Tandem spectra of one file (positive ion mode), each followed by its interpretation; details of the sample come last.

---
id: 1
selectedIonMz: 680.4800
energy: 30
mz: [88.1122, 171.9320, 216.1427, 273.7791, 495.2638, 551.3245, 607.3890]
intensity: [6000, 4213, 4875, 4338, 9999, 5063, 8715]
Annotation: Ion formula probably C42H67NO4P+. Eluted at 1033 s.
Annotated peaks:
607.3890 = C38H56O4P+ (C4H11N lost)
495.2638 = C30H40O4P+

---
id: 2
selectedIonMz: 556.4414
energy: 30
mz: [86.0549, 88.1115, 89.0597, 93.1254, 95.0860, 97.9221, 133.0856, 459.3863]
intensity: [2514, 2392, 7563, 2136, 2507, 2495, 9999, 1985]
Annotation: Ion formula probably C28H62NO9+. Likely class: Organooxygen compounds. Eluted at 1035 s.
Annotated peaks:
133.0856 = C6H13O3+
95.0860 = C7H11+
89.0597 = C4H9O2+

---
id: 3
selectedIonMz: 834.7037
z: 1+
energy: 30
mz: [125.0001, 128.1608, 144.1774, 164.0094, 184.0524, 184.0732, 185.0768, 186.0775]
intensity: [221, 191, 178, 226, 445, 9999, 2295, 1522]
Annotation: Ion formula probably C46H97N3O7P+. This ion alone may not settle the call. Eluted at 1034 s.
Annotated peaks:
184.0732 = C5H15NO4P+

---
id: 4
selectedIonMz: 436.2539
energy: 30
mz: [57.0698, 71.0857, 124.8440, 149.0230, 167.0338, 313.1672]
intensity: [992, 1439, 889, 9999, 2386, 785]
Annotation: Fragments with one fitting formula: 71.0857 C5H11+, 57.0698 C4H9+. Formula: undetermined. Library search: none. The spectrum may be mixed. Eluted at 1034 s.

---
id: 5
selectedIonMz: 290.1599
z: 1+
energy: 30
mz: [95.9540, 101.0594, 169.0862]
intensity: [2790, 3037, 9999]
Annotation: C13H24NO6+; most likely C13H20O6 as [M+NH4]+. No structure assigned. A better scan would help confirm this. Eluted at 1033 s.
Annotated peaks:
169.0862 = C9H13O3+
101.0594 = C5H9O2+

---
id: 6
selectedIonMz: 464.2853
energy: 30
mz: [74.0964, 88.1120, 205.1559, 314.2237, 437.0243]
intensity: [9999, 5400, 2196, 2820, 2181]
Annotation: Ion formula probably C22H42NO9+. This ion alone may not settle the call. Eluted at 1036 s.
Annotated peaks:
314.2237 = C21H30O2+•
88.1120 = C5H14N+
74.0964 = C4H12N+

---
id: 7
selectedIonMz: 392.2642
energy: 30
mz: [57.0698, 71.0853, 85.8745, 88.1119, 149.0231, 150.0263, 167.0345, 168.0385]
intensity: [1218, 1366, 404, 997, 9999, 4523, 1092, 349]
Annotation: Ion formula probably C19H38NO7+. This ion alone may not settle the call. The spectrum may be mixed. Eluted at 1036 s.
Annotated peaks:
167.0345 = C8H7O4+
149.0231 = C8H5O3+
88.1119 = C5H14N+
71.0853 = C5H11+
57.0698 = C4H9+

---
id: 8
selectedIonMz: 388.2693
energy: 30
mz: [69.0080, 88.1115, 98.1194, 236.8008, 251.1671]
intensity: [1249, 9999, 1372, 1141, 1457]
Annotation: Fragments with one fitting formula: 88.1115 C5H14N+. Ranked ion formulas (unconfirmed): C20H38NO6+ (41% of fragment height). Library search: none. The spectrum may be mixed. Eluted at 1036 s.

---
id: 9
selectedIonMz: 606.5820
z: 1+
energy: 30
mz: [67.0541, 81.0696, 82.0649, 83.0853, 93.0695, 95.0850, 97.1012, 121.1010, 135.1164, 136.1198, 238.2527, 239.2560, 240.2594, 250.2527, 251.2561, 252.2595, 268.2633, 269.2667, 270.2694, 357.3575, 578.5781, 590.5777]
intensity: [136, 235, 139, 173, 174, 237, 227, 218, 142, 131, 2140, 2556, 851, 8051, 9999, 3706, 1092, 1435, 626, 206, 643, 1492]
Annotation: The ion is C39H76NO3+. Some main peaks are unassigned, so the spectrum may be mixed. Eluted at 1031 s.

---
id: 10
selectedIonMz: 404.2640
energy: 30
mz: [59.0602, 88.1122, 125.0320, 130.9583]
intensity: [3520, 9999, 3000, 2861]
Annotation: Ion formula probably C20H38NO7+. A better scan would help confirm this. Eluted at 1036 s.
Annotated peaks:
88.1122 = C5H14N+

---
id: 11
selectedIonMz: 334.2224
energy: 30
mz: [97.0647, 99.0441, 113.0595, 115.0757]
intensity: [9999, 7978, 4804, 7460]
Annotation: Ion formula probably C16H32NO6+. The spectrum may be mixed. Eluted at 1036 s.
Annotated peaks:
115.0757 = C6H11O2+
113.0595 = C6H9O2+
99.0441 = C5H7O2+
97.0647 = C6H9O+

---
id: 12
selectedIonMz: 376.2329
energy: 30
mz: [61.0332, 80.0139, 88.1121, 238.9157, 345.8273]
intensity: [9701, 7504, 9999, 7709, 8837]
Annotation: Ion formula probably C18H34NO7+. A better scan would help confirm this. Some main peaks are unassigned, so the spectrum may be mixed. Eluted at 1033 s.

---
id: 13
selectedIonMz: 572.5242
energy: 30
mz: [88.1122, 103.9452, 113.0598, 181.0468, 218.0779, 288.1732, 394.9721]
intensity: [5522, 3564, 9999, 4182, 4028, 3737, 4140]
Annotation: Ion formula probably C34H70NO5+. A better scan would help confirm this. Eluted at 1036 s.

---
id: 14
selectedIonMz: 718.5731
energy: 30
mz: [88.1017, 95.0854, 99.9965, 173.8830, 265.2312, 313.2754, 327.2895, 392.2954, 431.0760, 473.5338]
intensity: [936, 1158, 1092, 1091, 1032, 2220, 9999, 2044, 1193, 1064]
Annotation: Tentatively the lipid PE O-35:1 (C40H80NO7P, [M+H]+). Eluted at 1035 s.
Annotated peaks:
327.2895 = C20H39O3+
313.2754 = C22H35N+•
95.0854 = C7H11+

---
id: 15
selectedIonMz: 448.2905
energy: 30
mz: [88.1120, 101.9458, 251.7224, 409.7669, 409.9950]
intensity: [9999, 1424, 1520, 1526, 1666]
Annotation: Fragments with one fitting formula: 88.1120 C5H14N+. Ranked ion formulas (unconfirmed): C22H42NO8+ (39% of fragment height). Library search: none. Eluted at 1034 s.

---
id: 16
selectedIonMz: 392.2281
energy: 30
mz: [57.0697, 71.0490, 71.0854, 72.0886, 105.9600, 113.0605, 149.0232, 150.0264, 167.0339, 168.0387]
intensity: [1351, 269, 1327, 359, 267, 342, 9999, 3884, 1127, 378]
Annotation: Ion formula probably C18H34NO8+. This spectrum alone may not be enough to confirm it. The spectrum may be mixed. Eluted at 1031 s.
Annotated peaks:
167.0339 = C8H7O4+
149.0232 = C8H5O3+
71.0854 = C5H11+
57.0697 = C4H9+

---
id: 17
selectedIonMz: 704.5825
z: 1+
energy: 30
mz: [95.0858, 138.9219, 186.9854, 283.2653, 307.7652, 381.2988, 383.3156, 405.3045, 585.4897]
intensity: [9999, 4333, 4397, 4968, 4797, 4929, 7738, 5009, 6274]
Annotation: Ion formula probably C43H78NO6+. Eluted at 1031 s.
Annotated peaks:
585.4897 = C41H63NO+•
383.3156 = C23H43O4+
381.2988 = C23H41O4+
95.0858 = C7H11+

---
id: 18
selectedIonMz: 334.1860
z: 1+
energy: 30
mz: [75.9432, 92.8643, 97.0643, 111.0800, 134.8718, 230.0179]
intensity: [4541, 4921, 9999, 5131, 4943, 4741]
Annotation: Ion formula probably C15H28NO7+. A better scan would help confirm this. Some main peaks are unassigned, so the spectrum may be mixed. Eluted at 1034 s.

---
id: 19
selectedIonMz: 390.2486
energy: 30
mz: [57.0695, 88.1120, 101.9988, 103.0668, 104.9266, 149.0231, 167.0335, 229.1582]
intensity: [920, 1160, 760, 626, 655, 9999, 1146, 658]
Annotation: Fragments with one fitting formula: 88.1120 C5H14N+, 57.0695 C4H9+. Formula: undetermined. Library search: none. Eluted at 1033 s.

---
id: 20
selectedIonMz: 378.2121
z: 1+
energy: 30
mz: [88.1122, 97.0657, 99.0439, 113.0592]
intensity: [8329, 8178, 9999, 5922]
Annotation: Ion formula probably C17H32NO8+. Eluted at 1036 s.
Annotated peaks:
113.0592 = C6H9O2+
99.0439 = C5H7O2+
88.1122 = C5H14N+

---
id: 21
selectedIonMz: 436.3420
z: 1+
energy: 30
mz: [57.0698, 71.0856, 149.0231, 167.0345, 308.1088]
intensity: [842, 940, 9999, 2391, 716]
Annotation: C26H46NO4+; most likely C26H42O4 as [M+NH4]+. No structure assigned. Likely class: Benzene and substituted derivatives. Eluted at 1036 s.
Annotated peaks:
167.0345 = C8H7O4+
149.0231 = C8H5O3+
71.0856 = C5H11+
57.0698 = C4H9+
Chance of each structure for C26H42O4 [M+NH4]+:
Dinonyl phthalate, CCCCCCCCCOC(=O)c1ccccc1C(=O)OCCCCCCCCC: 0.11
Octyl decyl phthalate, CCCCCCCCCCOC(=O)c1ccccc1C(=O)OCCCCCCCC: 0.05
1-O-heptyl 2-O-undecyl benzene-1,2-dicarboxylate, CCCCCCCCCCCOC(=O)c1ccccc1C(=O)OCCCCCCC: 0.04
bis(2-ethylheptyl) benzene-1,2-dicarboxylate, CCCCCC(CC)COC(=O)c1ccccc1C(=O)OCC(CC)CCCCC: 0.03
something else: 0.77

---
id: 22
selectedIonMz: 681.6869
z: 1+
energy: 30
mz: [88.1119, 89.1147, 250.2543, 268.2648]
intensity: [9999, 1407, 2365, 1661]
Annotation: Tentatively the lipid Cer 43:1;O2 (C43H85NO3, [M+NH4]+). A better scan would help confirm this. Eluted at 1031 s.
Annotated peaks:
88.1119 = C5H14N+

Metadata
Organism or sample type: Caenorhabditis elegans
MS platform: Thermo Orbitrap ID-X Tribrid
Genotype: wild type
Time: day 1 adult
Medium: NGM plates with OP50, 51 mM NaCl
Method: positive mode lipidomics, C18
Material: whole worms (day 1 adults)
Run details: sample source: C.Elegans tissue
Dataset: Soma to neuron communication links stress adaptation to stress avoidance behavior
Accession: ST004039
